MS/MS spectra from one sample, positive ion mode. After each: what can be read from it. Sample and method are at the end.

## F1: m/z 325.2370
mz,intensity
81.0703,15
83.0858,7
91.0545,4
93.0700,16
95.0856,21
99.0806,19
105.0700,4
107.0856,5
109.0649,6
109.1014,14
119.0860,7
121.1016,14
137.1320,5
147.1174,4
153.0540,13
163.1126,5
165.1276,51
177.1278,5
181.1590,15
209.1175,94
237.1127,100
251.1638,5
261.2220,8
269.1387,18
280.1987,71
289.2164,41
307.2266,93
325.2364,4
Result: Peaks explained: 307.2266 C19H31O3+, 209.1175 C12H17O3+. Likely formula C19H32O4 ([M+H]+, ion C19H33O4+). (p = 0.78). RT = 5.1 min

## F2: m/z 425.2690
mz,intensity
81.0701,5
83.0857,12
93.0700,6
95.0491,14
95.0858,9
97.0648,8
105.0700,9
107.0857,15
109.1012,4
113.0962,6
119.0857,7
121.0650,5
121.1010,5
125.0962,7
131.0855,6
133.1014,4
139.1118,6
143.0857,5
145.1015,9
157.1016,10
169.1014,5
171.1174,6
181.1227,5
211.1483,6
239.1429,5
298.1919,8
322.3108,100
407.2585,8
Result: Peaks explained: 107.0857 C8H11+, 95.0491 C6H7O+. The ion is C27H37O4+. Some main peaks are unassigned, so the spectrum may be mixed. RT = 5.2 min

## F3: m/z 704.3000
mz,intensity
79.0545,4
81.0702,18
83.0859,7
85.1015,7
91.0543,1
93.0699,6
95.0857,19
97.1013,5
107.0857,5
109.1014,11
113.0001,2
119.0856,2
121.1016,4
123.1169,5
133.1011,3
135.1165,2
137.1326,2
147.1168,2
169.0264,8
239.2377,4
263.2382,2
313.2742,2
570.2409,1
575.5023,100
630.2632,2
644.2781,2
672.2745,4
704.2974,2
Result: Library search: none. No formula scored well. By mass alone: 109.1014 C8H13+, 95.0857 C7H11+, 85.1015 C6H13+, 83.0859 C6H11+, 81.0702 C6H9+. RT = 5.2 min

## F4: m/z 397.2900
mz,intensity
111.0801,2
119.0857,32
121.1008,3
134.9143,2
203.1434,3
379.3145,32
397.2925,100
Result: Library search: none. No formula scored well. By mass alone: 121.1008 C9H13+, 119.0857 C9H11+. RT = 5.2 min

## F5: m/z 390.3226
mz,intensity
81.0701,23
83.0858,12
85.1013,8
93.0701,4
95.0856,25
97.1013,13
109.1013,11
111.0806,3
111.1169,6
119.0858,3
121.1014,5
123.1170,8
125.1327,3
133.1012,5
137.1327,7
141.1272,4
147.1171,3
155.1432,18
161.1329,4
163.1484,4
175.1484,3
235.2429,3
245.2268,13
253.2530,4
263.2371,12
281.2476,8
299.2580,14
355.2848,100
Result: Peaks explained: 355.2848 C21H39O4+, 299.2580 C18H35O3+, 155.1432 C10H19O+, 97.1013 C7H13+, 95.0856 C7H11+, 81.0701 C6H9+. Probably MG 18:1;O, C21H40O5, as [M+NH4]+. (p = 0.74). RT = 5.3 min

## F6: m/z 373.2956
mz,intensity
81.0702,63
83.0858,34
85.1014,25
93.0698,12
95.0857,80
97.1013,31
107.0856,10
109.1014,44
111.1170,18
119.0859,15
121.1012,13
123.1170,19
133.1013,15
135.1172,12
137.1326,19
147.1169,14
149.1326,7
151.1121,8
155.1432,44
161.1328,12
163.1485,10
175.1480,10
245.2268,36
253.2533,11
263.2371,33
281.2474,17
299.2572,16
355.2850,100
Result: Fragments: 355.2850 C21H39O4+, 155.1432 C10H19O+, 95.0857 C7H11+, 81.0702 C6H9+. Tentatively the lipid MG 18:1;O (C21H40O5, [M+H]+). (p = 0.69). RT = 5.3 min

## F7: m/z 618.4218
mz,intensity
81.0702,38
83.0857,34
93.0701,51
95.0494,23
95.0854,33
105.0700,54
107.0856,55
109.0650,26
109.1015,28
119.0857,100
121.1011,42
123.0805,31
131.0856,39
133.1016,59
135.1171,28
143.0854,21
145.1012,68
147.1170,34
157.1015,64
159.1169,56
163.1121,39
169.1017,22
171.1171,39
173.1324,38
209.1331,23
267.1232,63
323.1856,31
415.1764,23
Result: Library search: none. Formula candidates: C32H60NO10+ 0.75. Top candidate: [M+NH4]+ of C32H56O10. By mass alone: 159.1169 C12H15+, 157.1015 C12H13+, 145.1012 C11H13+, 133.1016 C10H13+, 119.0857 C9H11+. RT = 5.4 min

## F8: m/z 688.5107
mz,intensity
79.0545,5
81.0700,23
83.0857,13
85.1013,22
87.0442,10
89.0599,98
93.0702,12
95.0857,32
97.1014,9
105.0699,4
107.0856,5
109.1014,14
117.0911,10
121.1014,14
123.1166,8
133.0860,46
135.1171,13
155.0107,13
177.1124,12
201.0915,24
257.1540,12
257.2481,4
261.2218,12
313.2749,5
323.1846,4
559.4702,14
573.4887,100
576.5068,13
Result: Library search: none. No formula scored well. By mass alone: 133.0860 C6H13O3+, 95.0857 C7H11+, 89.0599 C4H9O2+, 85.1013 C6H13+, 81.0700 C6H9+. Possible markers: 133.0860 (polyethylene glycol unit), 89.0599 (polyethylene glycol unit). RT = 5.4 min

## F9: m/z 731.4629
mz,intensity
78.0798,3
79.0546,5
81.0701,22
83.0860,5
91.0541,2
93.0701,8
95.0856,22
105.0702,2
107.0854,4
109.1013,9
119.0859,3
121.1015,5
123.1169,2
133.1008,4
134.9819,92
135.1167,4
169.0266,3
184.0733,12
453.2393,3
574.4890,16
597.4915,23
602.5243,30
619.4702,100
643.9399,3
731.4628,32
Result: Peaks explained: 134.9819 CH5NaO4P+, 95.0856 C7H11+, 81.0701 C6H9+. Likely formula C40H69O8P ([M+Na]+, ion C40H69NaO8P+). Likely class: Glycerophospholipids. (p = 0.90). RT = 5.5 min.
Possible structures for C40H69O8P [M+Na]+ (probability): CCC=CCC=CCC=CCCCCCCCC(=O)OC(COC(=O)CCCCCCCC=CCC=CCCCCC)COP(=O)(O)OC (0.30); CCC=CCC=CCC=CCCCCCCCCCC(=O)OC(COC(=O)CCCCCCCC=CCC=CCCC)COP(=O)(O)OC (0.07); something else (0.63)

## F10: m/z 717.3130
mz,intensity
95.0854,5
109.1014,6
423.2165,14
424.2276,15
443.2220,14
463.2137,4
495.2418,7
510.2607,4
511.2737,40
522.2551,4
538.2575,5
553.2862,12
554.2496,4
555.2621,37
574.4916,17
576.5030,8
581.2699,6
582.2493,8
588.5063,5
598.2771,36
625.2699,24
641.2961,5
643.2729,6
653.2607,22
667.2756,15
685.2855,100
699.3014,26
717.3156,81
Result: Best ion formula, uncertain: C38H45N4O10+. (p = 0.67). RT = 5.6 min.
Possible structures for C38H44N4O10 [M+H]+ (probability): COC(=O)CCc1c(CC(=O)OC)c2cc3nc(cc4nc(cc5[nH]c(cc1[nH]2)c(CCC(=O)OC)c5CC(=O)OC)C(C)(O)C4(C)O)C(C)=C3C (0.11); COC(=O)CCc1c(CC(=O)OC)c2cc3nc(cc4[nH]c(cc5nc(cc1[nH]2)C(O)(CCC(=O)OC)C5(O)CC(=O)OC)c(C)c4C)C(C)=C3C (0.07); something else (0.82)

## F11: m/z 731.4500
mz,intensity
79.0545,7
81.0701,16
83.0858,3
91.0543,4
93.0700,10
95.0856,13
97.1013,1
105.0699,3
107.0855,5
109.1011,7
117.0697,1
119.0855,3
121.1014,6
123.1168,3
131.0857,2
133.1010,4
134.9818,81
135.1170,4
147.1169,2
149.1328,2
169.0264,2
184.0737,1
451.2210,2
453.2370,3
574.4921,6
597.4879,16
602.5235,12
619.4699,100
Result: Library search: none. No formula scored well. By mass alone: 109.1011 C8H13+, 95.0856 C7H11+, 93.0700 C7H9+, 81.0701 C6H9+, 79.0545 C6H7+. RT = 5.6 min

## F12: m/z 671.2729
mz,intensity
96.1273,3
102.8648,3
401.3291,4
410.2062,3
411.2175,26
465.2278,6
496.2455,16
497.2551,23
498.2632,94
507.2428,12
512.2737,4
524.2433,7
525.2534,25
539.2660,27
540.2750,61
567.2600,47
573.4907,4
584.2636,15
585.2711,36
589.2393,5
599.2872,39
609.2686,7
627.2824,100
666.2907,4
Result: Fragment formulas: 627.2824 C35H39N4O7+, 498.2632 C32H36NO4+. Best ion formula, uncertain: C36H39N4O9+. (p = 0.69). RT = 5.7 min

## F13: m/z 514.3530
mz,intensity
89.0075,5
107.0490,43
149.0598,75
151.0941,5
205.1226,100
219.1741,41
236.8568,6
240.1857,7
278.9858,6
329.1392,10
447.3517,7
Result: Main product ions: 205.1226 C13H17O2+, 149.0598 C9H9O2+. Likely formula C31H44O5 ([M+NH4]+, ion C31H48NO5+). (p = 0.86). RT = 5.7 min.
Possible structures for C31H44O5 [M+NH4]+ (probability): Cc1cc(CCC(=O)O)cc(C(C)(C)C)c1OC(=O)CCc1cc(C(C)(C)C)c(O)c(C(C)(C)C)c1 (0.15); something else (0.85)

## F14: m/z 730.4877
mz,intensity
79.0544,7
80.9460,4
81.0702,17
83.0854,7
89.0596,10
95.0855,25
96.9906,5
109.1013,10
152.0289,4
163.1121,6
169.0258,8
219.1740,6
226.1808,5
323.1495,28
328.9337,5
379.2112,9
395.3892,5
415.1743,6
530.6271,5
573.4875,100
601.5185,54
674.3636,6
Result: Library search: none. Formula candidates: C40H69NNaO9+ 0.12. By mass alone: 109.1013 C8H13+, 95.0855 C7H11+, 89.0596 C4H9O2+, 83.0854 C6H11+, 81.0702 C6H9+. RT = 5.7 min

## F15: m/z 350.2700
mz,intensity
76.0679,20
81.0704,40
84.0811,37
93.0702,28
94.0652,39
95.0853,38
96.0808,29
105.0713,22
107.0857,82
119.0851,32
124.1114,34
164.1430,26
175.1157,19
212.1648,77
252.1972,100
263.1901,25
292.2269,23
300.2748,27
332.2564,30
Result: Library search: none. No formula scored well. By mass alone: 107.0857 C8H11+, 95.0853 C7H11+, 94.0652 C6H8N+, 84.0811 C5H10N+, 81.0704 C6H9+. Possible markers: 84.0811 (lysine or pipecolate immonium). RT = 5.8 min

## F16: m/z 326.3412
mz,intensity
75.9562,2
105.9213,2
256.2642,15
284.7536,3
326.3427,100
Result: [M+H]+ of C21H43NO; a weak lead is amylamine-C16:0, CCCCCCCCCCCCCCCC(=O)NCCCCC or something close to it. (p = 0.64). RT = 6.0 min

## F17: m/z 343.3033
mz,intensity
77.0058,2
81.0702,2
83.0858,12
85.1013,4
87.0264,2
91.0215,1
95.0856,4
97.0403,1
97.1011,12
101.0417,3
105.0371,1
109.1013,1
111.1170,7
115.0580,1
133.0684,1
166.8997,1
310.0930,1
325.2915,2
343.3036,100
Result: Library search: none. Formula candidates: C21H43OS+ 0.90. Top candidate: [M+H]+ of C21H42OS. If C21H43OS+: assigned ions: 111.1170 C8H15+, 97.1011 C7H13+, 83.0858 C6H11+. Mass differences fit H2O to 325.2915. RT = 6.0 min

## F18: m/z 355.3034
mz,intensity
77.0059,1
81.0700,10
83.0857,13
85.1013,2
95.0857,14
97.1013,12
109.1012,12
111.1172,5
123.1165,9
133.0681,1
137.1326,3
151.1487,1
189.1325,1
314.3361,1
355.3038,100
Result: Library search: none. Formula candidates: C22H43OS+ 0.34. By mass alone: 109.1012 C8H13+, 97.1013 C7H13+, 95.0857 C7H11+, 83.0857 C6H11+, 81.0700 C6H9+. RT = 6.0 min

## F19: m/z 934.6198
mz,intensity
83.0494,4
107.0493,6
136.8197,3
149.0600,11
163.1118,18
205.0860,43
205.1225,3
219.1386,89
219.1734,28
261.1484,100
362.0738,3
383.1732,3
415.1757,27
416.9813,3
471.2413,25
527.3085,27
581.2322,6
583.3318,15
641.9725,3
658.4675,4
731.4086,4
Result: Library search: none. No formula scored well. By mass alone: 163.1118 C11H15O+, 107.0493 C7H7O+. RT = 6.0 min

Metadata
Species: Cucumis melo
Mass spectrometer: q-exactive
Run details: material: stem; time: 45 days plant; treatment: untreated seeds (control)
Dataset: Bacterized plants 2 - control and 3610
Tags: Bacillus, melon
